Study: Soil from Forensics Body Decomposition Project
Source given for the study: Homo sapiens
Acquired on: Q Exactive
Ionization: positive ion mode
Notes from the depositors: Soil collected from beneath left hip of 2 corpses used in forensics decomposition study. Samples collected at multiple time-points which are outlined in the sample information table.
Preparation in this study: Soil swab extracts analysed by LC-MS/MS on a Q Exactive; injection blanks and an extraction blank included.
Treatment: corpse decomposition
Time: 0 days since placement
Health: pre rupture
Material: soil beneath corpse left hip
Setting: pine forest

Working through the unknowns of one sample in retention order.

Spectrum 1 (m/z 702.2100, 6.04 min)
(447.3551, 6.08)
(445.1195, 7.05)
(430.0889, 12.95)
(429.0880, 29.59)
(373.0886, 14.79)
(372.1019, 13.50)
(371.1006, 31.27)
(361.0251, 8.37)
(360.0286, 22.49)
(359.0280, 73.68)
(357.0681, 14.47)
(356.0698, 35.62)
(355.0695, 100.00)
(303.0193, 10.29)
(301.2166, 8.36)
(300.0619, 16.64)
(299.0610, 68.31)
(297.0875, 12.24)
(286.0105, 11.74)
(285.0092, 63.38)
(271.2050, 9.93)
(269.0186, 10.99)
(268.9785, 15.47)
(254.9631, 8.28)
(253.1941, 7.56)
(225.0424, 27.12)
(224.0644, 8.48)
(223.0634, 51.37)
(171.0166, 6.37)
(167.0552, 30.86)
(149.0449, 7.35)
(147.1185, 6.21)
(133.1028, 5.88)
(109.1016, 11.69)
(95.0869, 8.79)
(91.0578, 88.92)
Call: Likely siloxane background ion.

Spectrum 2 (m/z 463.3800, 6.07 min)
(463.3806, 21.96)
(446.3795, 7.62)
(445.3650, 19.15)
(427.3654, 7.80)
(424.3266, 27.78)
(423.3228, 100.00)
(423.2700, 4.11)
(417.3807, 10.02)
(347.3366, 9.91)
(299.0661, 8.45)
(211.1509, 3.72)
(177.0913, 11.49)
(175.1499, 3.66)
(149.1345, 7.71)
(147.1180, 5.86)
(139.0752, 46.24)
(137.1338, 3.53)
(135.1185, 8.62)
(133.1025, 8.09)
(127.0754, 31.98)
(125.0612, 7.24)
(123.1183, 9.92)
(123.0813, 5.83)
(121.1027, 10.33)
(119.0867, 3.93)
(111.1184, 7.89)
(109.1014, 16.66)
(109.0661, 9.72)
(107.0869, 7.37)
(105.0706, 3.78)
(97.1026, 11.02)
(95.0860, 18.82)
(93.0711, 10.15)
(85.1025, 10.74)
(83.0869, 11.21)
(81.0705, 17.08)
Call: Ion formula C29H51O4+; adduct and structure open. A better scan would help confirm this.

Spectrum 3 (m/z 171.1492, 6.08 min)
(171.1491, 100.00) <C9H19N2O+ precursor>
(131.0873, 1.97)
(130.1606, 2.28)
(130.0611, 67.09)
(109.1027, 2.76)
(90.0756, 2.37)
(89.0714, 67.43) <C3H9N2O+>
(83.0861, 9.43) <C6H11+>
Call: Ion C9H19N2O+, likely [M+H]+ of C9H18N2O; structure open.
Structure candidates for C9H18N2O [M+H]+, most likely first: 2-amino-N-cyclohexylpropanamide, CC(N)C(=O)NC1CCCCC1 0.24; 1-Cyclohexyl-3-ethylurea, CCNC(=O)NC1CCCCC1 0.12; other 0.64

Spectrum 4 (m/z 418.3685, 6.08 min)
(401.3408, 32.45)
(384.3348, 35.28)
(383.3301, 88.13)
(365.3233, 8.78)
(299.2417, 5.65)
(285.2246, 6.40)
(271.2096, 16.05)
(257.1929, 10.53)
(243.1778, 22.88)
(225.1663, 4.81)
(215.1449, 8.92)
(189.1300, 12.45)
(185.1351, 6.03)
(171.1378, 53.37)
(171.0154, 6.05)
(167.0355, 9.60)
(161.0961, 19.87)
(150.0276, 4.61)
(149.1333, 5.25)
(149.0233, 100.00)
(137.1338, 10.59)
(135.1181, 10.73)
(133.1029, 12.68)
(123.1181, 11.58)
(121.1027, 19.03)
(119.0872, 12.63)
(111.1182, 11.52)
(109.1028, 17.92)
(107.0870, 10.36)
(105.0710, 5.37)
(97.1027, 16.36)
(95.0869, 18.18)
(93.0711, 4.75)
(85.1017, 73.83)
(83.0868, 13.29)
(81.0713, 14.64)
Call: Ion C27H48NO2+, likely [M+NH4]+ of C27H44O2; structure open.

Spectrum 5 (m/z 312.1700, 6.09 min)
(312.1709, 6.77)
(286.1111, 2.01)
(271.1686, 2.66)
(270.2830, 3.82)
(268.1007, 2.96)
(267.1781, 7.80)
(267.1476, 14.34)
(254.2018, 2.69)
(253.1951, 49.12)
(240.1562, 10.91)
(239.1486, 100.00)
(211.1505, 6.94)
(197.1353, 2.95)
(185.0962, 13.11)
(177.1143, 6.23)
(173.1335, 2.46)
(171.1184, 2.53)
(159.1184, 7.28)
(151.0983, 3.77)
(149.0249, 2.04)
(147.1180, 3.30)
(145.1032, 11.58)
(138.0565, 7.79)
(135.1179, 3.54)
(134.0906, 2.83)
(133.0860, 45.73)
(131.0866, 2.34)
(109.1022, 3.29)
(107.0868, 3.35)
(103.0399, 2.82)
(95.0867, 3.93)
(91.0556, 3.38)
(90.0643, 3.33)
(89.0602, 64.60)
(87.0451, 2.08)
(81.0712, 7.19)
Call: Low-mass fragments fit 89.0602 C4H9O2+. No formula scored well. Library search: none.

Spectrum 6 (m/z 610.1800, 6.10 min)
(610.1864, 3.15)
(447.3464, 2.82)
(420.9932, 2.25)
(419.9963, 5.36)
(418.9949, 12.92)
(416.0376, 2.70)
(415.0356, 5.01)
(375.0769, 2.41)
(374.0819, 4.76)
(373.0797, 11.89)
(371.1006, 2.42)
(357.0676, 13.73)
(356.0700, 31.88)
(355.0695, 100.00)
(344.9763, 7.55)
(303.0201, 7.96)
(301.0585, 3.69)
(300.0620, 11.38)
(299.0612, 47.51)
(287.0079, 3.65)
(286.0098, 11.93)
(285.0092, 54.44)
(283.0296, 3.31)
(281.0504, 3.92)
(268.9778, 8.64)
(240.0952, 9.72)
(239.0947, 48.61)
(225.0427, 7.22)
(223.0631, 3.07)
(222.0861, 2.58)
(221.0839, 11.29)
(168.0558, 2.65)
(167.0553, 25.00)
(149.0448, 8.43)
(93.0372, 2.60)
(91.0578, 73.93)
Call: Likely siloxane background ion.

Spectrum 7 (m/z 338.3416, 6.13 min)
(338.3412, 100.00) <C22H44NO+ precursor>
(322.3183, 11.20)
(321.3146, 33.35) <C22H41O+>
(304.3071, 7.37)
(303.3040, 25.44) <C22H39+>
(177.1663, 7.62)
(170.1562, 5.15)
(163.1479, 10.17) <C12H19+>
(156.1380, 6.18) <C9H18NO+>
(153.1293, 5.53)
(149.1324, 18.86) <C11H17+>
(142.1228, 7.57) <C8H16NO+>
(139.1116, 8.98) <C9H15O+>
(137.1322, 6.49) <C10H17+>
(135.1168, 28.00) <C10H15+>
(128.1071, 13.00) <C7H14NO+>
(125.1324, 8.72) <C9H17+>
(125.0962, 12.61) <C8H13O+>
(123.1169, 12.46) <C9H15+>
(121.1013, 26.20)
(114.0915, 21.47) <C6H12NO+>
(111.1170, 28.66) <C8H15+>
(111.0807, 17.77) <C7H11O+>
(109.1014, 26.61) <C8H13+>
(107.0858, 15.25) <C8H11+>
(100.0761, 19.87) <C5H10NO+>
(98.1059, 4.68)
(97.1015, 59.62) <C7H13+>
(97.0652, 15.38) <C6H9O+>
(95.0859, 36.57) <C7H11+>
(93.0703, 12.96) <C7H9+>
(86.0605, 8.68) <C4H8NO+>
(85.1017, 15.39) <C6H13+>
(83.0861, 56.01) <C6H11+>
(81.0704, 33.47) <C6H9+>
(79.0548, 5.87) <C6H7+>
Call: Ion C22H44NO+, likely [M+H]+ of C22H43NO; structure open.

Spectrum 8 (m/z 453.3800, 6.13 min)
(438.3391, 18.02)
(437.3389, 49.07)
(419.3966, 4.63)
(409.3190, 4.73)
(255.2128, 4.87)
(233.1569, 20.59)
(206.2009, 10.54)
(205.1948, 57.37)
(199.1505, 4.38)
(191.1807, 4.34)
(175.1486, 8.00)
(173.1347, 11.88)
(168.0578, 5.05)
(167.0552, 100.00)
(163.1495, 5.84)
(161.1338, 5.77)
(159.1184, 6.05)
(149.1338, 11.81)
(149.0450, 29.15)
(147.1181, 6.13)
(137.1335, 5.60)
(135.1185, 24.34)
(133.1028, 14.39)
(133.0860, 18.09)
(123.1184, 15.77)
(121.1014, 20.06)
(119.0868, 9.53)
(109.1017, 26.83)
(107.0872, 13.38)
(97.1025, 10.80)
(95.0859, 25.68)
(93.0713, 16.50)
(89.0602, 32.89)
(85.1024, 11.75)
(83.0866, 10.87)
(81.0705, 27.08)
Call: Low-mass fragments fit 109.1017 C8H13+, 95.0859 C7H11+, 89.0602 C4H9O2+, 81.0705 C6H9+. No formula scored well. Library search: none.

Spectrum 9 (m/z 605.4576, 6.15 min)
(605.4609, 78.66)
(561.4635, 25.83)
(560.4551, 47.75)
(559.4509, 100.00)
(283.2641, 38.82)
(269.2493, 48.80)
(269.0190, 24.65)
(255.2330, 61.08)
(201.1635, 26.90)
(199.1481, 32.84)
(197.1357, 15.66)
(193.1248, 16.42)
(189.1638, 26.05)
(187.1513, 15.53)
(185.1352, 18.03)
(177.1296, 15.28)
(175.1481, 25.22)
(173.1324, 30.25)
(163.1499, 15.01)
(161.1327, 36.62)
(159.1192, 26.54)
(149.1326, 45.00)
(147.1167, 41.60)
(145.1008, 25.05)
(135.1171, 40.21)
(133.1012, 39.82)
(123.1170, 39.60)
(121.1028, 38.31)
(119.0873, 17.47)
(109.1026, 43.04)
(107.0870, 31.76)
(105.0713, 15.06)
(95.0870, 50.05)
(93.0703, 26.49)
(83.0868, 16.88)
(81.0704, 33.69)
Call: Precursor loses CH2O2 to 559.4509. Low-mass fragments fit 173.1324 C13H17+, 161.1327 C12H17+, 149.1326 C11H17+, 147.1167 C11H15+, 145.1008 C11H13+, 135.1171 C10H15+, 123.1170 C9H15+, 93.0703 C7H9+, 81.0704 C6H9+. No formula scored well. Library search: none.

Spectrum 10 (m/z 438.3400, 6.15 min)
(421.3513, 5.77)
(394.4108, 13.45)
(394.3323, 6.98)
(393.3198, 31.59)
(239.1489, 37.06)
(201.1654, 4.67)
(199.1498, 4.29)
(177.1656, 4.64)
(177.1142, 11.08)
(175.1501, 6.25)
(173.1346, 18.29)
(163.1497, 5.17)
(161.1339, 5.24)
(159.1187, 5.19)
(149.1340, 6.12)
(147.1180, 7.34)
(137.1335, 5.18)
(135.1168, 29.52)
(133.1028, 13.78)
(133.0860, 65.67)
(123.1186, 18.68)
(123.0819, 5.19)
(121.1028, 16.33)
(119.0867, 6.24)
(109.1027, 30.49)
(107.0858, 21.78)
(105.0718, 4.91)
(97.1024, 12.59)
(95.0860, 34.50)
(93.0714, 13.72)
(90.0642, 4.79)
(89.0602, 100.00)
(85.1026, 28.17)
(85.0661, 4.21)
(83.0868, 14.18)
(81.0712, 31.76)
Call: Precursor loses CH3NO to 393.3198. Low-mass fragments fit 135.1168 C10H15+, 107.0858 C8H11+, 95.0860 C7H11+, 89.0602 C4H9O2+. Ranked ion formulas (unconfirmed): C22H48NO7+ (score 0.12, explains 49%). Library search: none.

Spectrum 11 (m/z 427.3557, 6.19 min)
(427.3564, 100.00) <C29H47O2+ precursor>
(411.3636, 8.75)
(409.3536, 6.52)
(324.3298, 4.40)
(271.2096, 2.78)
(217.1993, 2.02)
(213.1667, 2.59)
(199.1503, 2.17)
(189.1655, 2.22)
(175.1136, 4.97)
(167.0578, 8.28)
(163.1504, 5.94)
(161.1344, 4.56)
(159.1189, 4.70)
(157.1026, 2.69)
(149.1337, 2.56)
(147.1187, 6.88)
(145.1025, 2.68)
(137.1343, 5.35)
(135.1186, 5.85)
(133.1026, 5.95)
(123.1184, 6.60)
(121.1027, 5.28)
(119.0866, 2.22)
(111.1177, 3.12) <C8H15+>
(109.1027, 10.86)
(107.0868, 5.56)
(105.0710, 2.49)
(97.1018, 12.27) <C7H13+>
(97.0655, 7.97) <C6H9O+>
(95.0860, 14.54) <C7H11+>
(93.0712, 4.95)
(85.1025, 2.42)
(84.0898, 2.57)
(83.0861, 50.00) <C6H11+>
(81.0705, 19.31) <C6H9+>
Call: Ion formula C29H47O2+; adduct and structure open. Likely class: Steroids and steroid derivatives. A better scan would help confirm this.
Structure candidates for C29H46O2 [M+H]+, most likely first: 6-Hydroxystigmasta-4,22-dien-3-one, CCC(C=CC(C)C1CCC2C3CC(O)C4=CC(=O)CCC4(C)C3CCC12C)C(C)C 0.14; 7-Oxostigmasterol, CCC(C=CC(C)C1CCC2C3C(=O)C=C4CC(O)CCC4(C)C3CCC12C)C(C)C 0.06; other 0.80

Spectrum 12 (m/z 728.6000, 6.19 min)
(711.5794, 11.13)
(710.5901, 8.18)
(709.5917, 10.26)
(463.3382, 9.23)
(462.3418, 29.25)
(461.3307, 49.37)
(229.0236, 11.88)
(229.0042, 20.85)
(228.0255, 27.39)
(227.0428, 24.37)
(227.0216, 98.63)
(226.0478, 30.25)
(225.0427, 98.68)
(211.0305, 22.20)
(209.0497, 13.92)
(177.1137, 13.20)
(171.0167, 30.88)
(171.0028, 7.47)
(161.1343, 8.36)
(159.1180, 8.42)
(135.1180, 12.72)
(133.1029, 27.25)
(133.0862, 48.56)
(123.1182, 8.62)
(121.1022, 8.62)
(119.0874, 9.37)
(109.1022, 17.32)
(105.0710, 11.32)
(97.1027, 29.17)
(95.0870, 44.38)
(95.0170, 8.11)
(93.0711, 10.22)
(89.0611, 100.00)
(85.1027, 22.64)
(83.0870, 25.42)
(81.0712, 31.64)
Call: Tentative composition C42H82NO8+. This spectrum alone may not be enough to confirm it.

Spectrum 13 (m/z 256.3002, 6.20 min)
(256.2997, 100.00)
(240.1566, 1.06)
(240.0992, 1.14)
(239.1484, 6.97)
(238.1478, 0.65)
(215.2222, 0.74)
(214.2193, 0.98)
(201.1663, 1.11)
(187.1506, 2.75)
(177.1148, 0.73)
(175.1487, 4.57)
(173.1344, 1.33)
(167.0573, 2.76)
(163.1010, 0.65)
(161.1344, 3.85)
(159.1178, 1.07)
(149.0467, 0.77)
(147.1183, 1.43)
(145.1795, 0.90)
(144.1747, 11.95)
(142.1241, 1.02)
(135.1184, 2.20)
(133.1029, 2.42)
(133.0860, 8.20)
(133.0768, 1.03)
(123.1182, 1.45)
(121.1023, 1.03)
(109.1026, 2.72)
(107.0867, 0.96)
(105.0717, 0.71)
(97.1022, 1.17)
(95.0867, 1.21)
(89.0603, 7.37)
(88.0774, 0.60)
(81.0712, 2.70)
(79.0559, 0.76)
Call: Ion formula C17H38N+; adduct and structure open. A better scan would help confirm this.

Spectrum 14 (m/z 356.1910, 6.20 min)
(356.1963, 7.43)
(315.2002, 6.07)
(311.1746, 21.28)
(284.1822, 9.34)
(283.1750, 74.02) <C12H27O7+>
(254.2158, 17.46)
(205.1084, 8.98)
(195.1246, 5.54)
(187.1138, 6.12)
(177.1120, 27.76) <C8H17O4+>
(163.1491, 4.41) <C12H19+>
(133.0861, 82.91)
(125.0855, 4.01)
(123.1182, 7.35)
(121.1027, 5.07)
(107.0866, 4.39)
(103.0401, 4.17)
(101.0610, 4.55)
(99.0820, 4.01)
(95.0870, 20.86)
(89.0602, 100.00) <C4H9O2+>
(83.0867, 7.76)
(81.0710, 6.15)
(79.0555, 4.09)
Call: Tentative composition C14H30NO9+. This spectrum alone may not be enough to confirm it.

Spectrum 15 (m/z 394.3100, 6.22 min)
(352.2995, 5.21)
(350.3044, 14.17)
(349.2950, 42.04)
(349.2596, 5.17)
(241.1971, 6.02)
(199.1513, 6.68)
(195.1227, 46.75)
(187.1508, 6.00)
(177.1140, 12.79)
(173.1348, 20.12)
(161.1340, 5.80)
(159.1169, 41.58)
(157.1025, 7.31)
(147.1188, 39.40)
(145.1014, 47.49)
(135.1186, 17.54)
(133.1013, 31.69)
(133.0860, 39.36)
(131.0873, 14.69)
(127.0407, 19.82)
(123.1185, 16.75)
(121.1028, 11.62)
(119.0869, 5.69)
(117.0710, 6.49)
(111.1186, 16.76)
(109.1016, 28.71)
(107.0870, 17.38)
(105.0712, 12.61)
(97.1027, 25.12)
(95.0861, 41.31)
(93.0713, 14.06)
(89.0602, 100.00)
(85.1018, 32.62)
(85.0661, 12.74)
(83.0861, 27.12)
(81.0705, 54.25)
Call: Tentative composition C27H40NO+. Some main peaks are unassigned, so the spectrum may be mixed.
